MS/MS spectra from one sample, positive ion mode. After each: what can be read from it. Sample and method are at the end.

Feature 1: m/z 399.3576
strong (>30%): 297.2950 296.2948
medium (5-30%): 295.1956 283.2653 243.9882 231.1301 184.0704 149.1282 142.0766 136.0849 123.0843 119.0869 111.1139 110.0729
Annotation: Ion formula probably C23H47N2O3+. Observed at 6.3 min.
Ranked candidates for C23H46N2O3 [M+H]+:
- pendecamaine, CCCCCCCCCCCCCCCC(=O)NCCC[N+](C)(C)CC(=O)[O-], p=0.49
- something else, p=0.51
Peaks:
- 149.1282: C6H17N2O2+
- 296.2948: C19H38NO+

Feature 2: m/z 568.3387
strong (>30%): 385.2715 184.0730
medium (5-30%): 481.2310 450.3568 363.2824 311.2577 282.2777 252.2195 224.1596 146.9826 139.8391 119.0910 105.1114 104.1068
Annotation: Tentatively the lipid LPC 22:6 (C30H50NO7P, [M+H]+). Observed at 6.2 min.
Peaks:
- 104.1068: C5H14NO+
- 146.9826: C4H4O4P+
- 184.0730: C5H15NO4P+
- 282.2777: C18H36NO+
- 311.2577: C19H35O3+
- 450.3568: C27H48NO4+
- 481.2310: C25H38O7P+ (C5H13N lost)

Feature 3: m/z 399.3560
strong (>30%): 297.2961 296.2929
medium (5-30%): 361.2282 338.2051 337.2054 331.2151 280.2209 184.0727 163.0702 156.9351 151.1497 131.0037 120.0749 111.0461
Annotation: Likely formula C23H46N2O3 ([M+H]+, ion C23H47N2O3+). Observed at 6.3 min.
Ranked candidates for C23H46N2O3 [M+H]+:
- pendecamaine, CCCCCCCCCCCCCCCC(=O)NCCC[N+](C)(C)CC(=O)[O-], p=0.49
- something else, p=0.51
Peaks:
- 296.2929: C19H38NO+

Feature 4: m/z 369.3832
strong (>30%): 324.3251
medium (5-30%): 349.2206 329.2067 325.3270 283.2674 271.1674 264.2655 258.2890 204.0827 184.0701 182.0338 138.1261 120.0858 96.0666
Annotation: Ion formula probably C23H49N2O+. A better scan would help confirm this. Some main peaks are unassigned, so the spectrum may be mixed. Observed at 6.9 min.

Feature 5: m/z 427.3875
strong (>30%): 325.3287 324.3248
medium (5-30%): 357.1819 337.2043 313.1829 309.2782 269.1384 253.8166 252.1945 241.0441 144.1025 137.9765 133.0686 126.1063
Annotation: Likely formula C25H50N2O3 ([M+H]+, ion C25H51N2O3+). Observed at 6.9 min.
Ranked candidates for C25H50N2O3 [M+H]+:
- carboxymethyl-dimethyl-[3-(octadecanoylamino)propyl]azanium, CCCCCCCCCCCCCCCCCC(=O)NCCC[N+](C)(C)CC(=O)[O-], p=0.38
- CC(C)CCCCCCCCCCCCCCC(=O)NCCC[N+](C)(C)CC(=O)[O-], p=0.06
- something else, p=0.56
Peaks:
- 144.1025: C7H14NO2+
- 309.2782: C20H37O2+
- 324.3248: C21H42NO+

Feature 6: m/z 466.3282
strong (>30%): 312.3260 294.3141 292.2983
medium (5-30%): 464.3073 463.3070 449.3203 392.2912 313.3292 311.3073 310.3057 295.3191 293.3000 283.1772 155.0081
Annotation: Tentatively the lipid LPE O-18:1 (C23H48NO6P, [M+H]+). Observed at 6.9 min.
Peaks:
- 292.2983: C20H38N+
- 294.3141: C20H40N+
- 312.3260: C20H42NO+
- 392.2912: C20H43NO4P+ (C3H6O2 lost)

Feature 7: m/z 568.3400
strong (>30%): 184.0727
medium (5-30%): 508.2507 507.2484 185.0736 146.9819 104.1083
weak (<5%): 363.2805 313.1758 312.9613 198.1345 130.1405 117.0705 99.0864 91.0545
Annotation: Likely the lipid LPC 22:6 (C30H50NO7P, [M+H]+). A better scan would help confirm this. Observed at 6.3 min.
Peaks:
- 91.0545: C7H7+
- 117.0705: C9H9+
- 184.0727: C5H15NO4P+
- 313.1758: C13H30O6P+

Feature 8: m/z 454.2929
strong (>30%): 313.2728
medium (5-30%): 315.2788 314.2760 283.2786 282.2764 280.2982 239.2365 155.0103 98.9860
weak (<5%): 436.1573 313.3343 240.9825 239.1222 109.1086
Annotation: Likely the lipid LPE 16:0 (C21H44NO7P, [M+H]+). Observed at 6.5 min.
Peaks:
- 155.0103: C3H8O5P+
- 239.2365: C16H31O+
- 280.2982: C19H38N+
- 282.2764: C18H36NO+
- 313.2728: C19H37O3+

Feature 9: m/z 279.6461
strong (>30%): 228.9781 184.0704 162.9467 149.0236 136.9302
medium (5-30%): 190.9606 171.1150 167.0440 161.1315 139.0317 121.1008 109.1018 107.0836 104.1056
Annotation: No annotation. Observed at 6.3 min.

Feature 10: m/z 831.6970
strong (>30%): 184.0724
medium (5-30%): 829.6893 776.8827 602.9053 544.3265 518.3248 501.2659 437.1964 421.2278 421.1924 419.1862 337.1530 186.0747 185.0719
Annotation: Ion formula probably C47H96N2O7P+. A better scan would help confirm this. Observed at 6.4 min.
Peaks:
- 184.0724: C5H15NO4P+

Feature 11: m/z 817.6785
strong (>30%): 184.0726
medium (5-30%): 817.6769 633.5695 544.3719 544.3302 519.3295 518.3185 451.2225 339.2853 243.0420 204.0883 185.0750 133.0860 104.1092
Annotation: Ion formula probably C46H94N2O7P+. A better scan would help confirm this. Observed at 6.4 min.
Peaks:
- 184.0726: C5H15NO4P+
- 633.5695: C36H78N2O4P+
- 817.6769: C46H94N2O7P+ precursor

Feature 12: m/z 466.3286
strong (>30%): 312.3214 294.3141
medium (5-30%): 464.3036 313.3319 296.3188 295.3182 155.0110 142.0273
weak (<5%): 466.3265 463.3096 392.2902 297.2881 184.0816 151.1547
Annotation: Likely the lipid LPE O-18:1 (C23H48NO6P, [M+H]+). A better scan would help confirm this. Observed at 7.0 min.
Peaks:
- 294.3141: C20H40N+
- 392.2902: C20H43NO4P+ (C3H6O2 lost)
- 466.3265: C23H49NO6P+ precursor

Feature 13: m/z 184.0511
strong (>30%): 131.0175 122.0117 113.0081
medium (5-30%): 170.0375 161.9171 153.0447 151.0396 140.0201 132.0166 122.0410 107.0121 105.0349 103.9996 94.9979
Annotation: Ion formula probably C9H11ClNO+. Some main peaks are unassigned, so the spectrum may be mixed. Observed at 6.2 min.

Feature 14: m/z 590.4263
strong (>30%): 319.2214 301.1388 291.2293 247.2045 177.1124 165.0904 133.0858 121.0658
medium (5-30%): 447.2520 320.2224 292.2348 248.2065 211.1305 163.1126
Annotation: Ion formula probably C31H60NO9+. A better scan would help confirm this. Observed at 7.0 min.
Peaks:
- 165.0904: C10H13O2+
- 247.2045: C17H27O+
- 291.2293: C19H31O2+
- 320.2224: C19H30NO3+

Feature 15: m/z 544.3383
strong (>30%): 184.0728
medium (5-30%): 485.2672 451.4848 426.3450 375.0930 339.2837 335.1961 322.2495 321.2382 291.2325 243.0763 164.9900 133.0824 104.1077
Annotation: Likely formula C28H50NO7P ([M+H]+, ion C28H51NO7P+). Class: Glycerophospholipids. Observed at 6.8 min.
Peaks:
- 104.1077: C5H14NO+
- 184.0728: C5H15NO4P+
- 243.0763: C11H16O4P+
- 291.2325: C19H31O2+
- 322.2495: C16H37NO3P+
- 335.1961: C16H32O5P+
- 485.2672: C25H42O7P+ (C3H9N lost)

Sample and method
Species: Homo sapiens
Acquired on: maXis
Sample metadata: material: cystic fibrosis sputum; treatment: uncultured sputum; clinical group: cystic fibrosis
Study: WinCF pH Experiment Dec 2015
MassIVE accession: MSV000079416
